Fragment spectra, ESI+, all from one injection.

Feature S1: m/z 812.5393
207.879 [24.5] 605.592 [22.1] 606.513 [2.7]
626.982 [4.1] 627.605 [100.0] [C43H79O2+] 628.626 [3.2]
714.601 [11.0] 715.698 [4.1] 725.569 [25.0]
726.489 [4.8] 752.556 [2.8] 769.392 [2.8]
794.209 [4.9] 794.984 [3.4]
Ion formula probably C44H79NO10P+. Confidence 0.51. Elutes at 1253 s.

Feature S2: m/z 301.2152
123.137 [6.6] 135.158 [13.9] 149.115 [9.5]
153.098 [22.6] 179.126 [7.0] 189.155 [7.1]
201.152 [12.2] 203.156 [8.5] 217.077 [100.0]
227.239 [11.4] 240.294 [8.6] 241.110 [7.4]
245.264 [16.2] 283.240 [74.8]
The ion is C20H29O2+. A better scan would help confirm this. Some main peaks are unassigned, so the spectrum may be mixed. Elutes at 1255 s.

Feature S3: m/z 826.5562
120.965 [13.1] 124.036 [17.2] [C4H7NNaO2+] 207.999 [8.1] [C3H8NNaO6P+]
222.014 [100.0] [C4H10NNaO6P+] 243.181 [5.8] 299.970 [5.6]
321.889 [6.6] 341.304 [9.9] [C21H41O3+] 350.063 [5.7]
424.334 [5.7] 462.380 [6.0] [C25H52NO6+] 562.097 [5.6]
605.549 [51.0] 627.531 [46.4]
Ion formula probably C43H82NNaO10P+. Confidence 0.66. Elutes at 1266 s.
Ranked candidates for C43H82NO10P [M+Na]+: CCCCCCCCC=CCCCCCCCC(=O)OC(COC(=O)CCCCCCCCCCCCCCCCC)COP(=O)(O)OCCNCC(=O)O 0.07 | PT(18:0/18:1(9Z)), CCCCCCCCC=CCCCCCCCC(=O)OC(COC(=O)CCCCCCCCCCCCCCCCC)COP(=O)(O)OC(C)C(N)C(=O)O 0.06 | not listed 0.87

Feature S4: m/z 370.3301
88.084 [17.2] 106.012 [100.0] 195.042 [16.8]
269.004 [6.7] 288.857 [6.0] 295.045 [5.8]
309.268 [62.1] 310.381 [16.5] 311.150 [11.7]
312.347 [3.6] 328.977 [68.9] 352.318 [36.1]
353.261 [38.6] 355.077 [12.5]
The ion is C22H44NO3+. A better scan would help confirm this. Some main peaks are unassigned, so the spectrum may be mixed. Elutes at 1357 s.

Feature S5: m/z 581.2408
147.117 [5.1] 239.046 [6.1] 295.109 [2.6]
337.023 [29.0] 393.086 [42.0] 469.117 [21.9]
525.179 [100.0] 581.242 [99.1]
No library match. No confident formula. Mass differences fit C4H8 to 525.179. Low-mass fragments fit 147.117 C11H15+. Elutes at 1380 s.

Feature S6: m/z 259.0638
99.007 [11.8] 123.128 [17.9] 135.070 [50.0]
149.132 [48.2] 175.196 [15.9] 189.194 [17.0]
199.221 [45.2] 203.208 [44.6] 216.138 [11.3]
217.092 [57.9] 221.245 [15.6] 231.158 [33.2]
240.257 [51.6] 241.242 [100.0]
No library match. No confident formula. Low-mass fragments fit 99.007 C4H3O3+. Elutes at 1391 s.

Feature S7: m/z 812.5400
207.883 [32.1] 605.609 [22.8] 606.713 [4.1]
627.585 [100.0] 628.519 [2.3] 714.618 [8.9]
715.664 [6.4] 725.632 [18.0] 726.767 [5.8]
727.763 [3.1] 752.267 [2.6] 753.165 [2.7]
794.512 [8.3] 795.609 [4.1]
Ion formula probably C44H79NO10P+. Confidence 0.52. Elutes at 1463 s.

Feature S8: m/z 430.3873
311.294 [100.0] [C20H39O2+] 430.388 [38.6] [precursor]
Ion formula probably C25H52NO4+. Confidence 0.88. Elutes at 1473 s.

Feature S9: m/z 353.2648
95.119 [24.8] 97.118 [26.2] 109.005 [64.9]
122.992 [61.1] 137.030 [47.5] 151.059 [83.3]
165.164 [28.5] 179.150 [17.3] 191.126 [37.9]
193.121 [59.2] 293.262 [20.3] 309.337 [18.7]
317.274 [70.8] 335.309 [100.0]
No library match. No confident formula. Elutes at 1483 s.

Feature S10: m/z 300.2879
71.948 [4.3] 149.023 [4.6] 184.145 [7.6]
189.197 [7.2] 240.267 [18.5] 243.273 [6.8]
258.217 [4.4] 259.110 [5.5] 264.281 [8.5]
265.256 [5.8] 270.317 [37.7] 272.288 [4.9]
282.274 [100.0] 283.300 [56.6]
The ion is C18H38NO2+. Elutes at 1577 s.

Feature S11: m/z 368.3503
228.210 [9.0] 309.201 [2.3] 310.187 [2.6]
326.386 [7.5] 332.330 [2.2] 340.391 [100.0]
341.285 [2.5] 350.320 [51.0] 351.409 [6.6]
Ion formula probably C23H46NO2+. A better scan would help confirm this. Some main peaks are unassigned, so the spectrum may be mixed. Elutes at 1586 s.

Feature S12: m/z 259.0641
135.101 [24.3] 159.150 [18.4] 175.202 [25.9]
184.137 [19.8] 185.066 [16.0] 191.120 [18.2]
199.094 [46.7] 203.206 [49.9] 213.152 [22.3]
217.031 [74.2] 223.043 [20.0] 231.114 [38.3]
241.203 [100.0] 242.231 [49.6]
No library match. No confident formula. Mass differences fit 2 H2O to 223.043, C2H2O3 to 185.066. Elutes at 1659 s.

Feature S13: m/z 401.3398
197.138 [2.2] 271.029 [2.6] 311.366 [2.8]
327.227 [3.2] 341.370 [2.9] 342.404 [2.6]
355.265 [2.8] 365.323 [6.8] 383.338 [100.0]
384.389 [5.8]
C27H45O2+; most likely C27H44O2 as [M+H]+. No structure assigned. Some main peaks are unassigned, so the spectrum may be mixed. Elutes at 1757 s.

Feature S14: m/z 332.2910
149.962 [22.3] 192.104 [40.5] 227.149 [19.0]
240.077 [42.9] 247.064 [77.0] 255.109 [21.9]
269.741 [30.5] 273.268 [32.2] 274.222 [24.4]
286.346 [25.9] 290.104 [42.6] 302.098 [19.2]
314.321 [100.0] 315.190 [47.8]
Ion formula probably C20H39NNaO+. Another ion of the same compound would help confirm this. Some main peaks are unassigned, so the spectrum may be mixed. Elutes at 1809 s.

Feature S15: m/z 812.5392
207.882 [29.7] 605.583 [18.3] [C40H77O3+] 627.571 [100.0] [C42H75O3+]
628.592 [5.3] 714.682 [12.0] 715.785 [6.8]
725.546 [24.8] [C42H78O7P+ loss of C2HNO3] 727.058 [8.1] 752.361 [6.5]
753.510 [7.3] 754.528 [5.9] 781.963 [4.0]
794.589 [12.4] 795.644 [6.5]
Ion formula probably C44H79NO10P+. Elutes at 2020 s.

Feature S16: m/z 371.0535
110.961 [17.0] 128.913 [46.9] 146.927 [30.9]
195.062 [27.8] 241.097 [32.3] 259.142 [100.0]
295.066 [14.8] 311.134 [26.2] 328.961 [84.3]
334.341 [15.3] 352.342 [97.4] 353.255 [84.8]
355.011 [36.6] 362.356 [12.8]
Reads as metal adduct ion. A better scan would help confirm this. Confidence 0.55. Elutes at 2066 s.

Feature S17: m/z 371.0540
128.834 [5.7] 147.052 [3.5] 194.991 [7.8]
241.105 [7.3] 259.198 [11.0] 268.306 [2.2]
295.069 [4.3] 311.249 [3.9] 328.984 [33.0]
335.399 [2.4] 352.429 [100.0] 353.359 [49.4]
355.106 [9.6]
Reads as metal adduct ion. A better scan would help confirm this. Confidence 0.75. Elutes at 2159 s.

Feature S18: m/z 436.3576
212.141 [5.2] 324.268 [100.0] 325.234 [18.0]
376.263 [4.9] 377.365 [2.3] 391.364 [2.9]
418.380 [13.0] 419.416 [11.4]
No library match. Tentative formulas, best first: C30H46NO+ (score 0.13, explains 30%). Elutes at 2357 s.

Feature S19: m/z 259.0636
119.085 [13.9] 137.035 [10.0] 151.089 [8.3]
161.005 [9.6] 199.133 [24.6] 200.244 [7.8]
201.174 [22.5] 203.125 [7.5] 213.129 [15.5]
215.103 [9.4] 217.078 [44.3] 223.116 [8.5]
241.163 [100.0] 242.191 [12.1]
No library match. No confident formula. Low-mass fragments fit 119.085 C9H11+. Elutes at 2381 s.

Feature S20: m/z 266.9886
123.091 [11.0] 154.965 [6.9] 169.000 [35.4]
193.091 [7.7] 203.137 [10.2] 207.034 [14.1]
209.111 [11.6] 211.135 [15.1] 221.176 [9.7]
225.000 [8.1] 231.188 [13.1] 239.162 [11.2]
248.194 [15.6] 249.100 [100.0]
Reads as inorganic or metal-containing ion. A better scan would help confirm this. Confidence 0.78. Elutes at 2471 s.

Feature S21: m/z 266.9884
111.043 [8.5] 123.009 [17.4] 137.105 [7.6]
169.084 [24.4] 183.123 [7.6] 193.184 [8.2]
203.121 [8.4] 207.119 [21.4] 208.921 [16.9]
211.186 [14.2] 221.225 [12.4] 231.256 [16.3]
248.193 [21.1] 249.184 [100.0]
Reads as inorganic or metal-containing ion. A better scan would help confirm this. Confidence 0.78. Elutes at 2534 s.

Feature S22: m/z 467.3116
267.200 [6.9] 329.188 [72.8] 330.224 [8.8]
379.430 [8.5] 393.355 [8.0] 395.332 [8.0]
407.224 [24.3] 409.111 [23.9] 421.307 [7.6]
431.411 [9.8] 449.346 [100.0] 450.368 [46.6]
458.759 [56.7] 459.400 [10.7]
Ion formula probably C28H44NaO4+. Another ion of the same compound would help confirm this. Elutes at 2593 s.

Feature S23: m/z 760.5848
183.939 [100.0] 281.052 [2.9] 283.096 [2.2]
504.376 [2.0] 549.537 [11.1] [C40H69+] 742.561 [10.7]
743.550 [2.5]
Ion formula probably C42H83NO8P+. A better scan would help confirm this. Confidence 0.75. Elutes at 2634 s.

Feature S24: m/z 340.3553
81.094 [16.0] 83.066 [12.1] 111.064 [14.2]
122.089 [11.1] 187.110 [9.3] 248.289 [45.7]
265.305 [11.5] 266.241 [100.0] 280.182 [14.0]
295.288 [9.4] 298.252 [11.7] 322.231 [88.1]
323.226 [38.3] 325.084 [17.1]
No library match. No confident formula. Elutes at 2819 s.

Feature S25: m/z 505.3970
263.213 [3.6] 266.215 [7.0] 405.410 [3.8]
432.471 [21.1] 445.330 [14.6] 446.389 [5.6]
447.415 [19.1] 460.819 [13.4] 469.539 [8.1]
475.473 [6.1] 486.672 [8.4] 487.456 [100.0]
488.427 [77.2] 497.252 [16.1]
Reads as siloxane background ion. A better scan would help confirm this. Confidence 0.93. Elutes at 3060 s.

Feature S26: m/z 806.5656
183.994 [100.0] 607.615 [2.6] 622.666 [2.6]
652.594 [2.3] 719.492 [11.7] 745.637 [2.3]
746.549 [11.1] [C44H77NO6P+ loss of C2H4O2] 747.640 [7.1] 788.630 [4.4]
789.610 [2.7]
Ion formula probably C46H81NO8P+. Confidence 0.54. Elutes at 3070 s.

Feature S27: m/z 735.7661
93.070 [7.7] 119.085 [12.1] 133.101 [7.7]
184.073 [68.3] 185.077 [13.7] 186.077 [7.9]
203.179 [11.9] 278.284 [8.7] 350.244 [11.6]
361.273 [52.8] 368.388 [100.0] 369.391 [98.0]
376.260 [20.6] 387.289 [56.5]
Possibly a dimer of the ion at 368.388. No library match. No confident formula. Low-mass fragments fit 133.101 C10H13+, 119.085 C9H11+, 93.070 C7H9+. Elutes at 3253 s.

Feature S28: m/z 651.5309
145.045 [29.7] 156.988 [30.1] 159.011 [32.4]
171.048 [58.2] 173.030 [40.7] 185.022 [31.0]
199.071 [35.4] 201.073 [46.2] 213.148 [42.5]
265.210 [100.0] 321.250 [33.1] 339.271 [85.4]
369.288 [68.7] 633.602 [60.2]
Ion formula probably C43H71O4+. A better scan would help confirm this. Some main peaks are unassigned, so the spectrum may be mixed. Elutes at 3271 s.

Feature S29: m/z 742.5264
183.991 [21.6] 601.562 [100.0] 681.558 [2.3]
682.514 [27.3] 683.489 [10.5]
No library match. Tentative formulas, best first: C41H78NO6P2+ (score 0.37, explains 100%). Elutes at 3278 s.

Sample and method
Sample origin: Homo sapiens
Mass spectrometer: LTQ Orbitrap Velos
Method: lipidomics, positive mode
Time: 0 hours
Material: Calu-3 2B4 cells
Treatment: icMERS-CoV infection
Title: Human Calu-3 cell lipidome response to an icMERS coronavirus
